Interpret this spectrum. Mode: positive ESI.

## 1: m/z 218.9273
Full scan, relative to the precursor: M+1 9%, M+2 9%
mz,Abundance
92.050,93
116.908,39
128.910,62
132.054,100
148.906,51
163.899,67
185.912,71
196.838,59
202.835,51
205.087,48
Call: No confident formula. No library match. RT = 1.5 min CE 15.

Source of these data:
Mass spectrometer: Waters SYNAPT G2-S
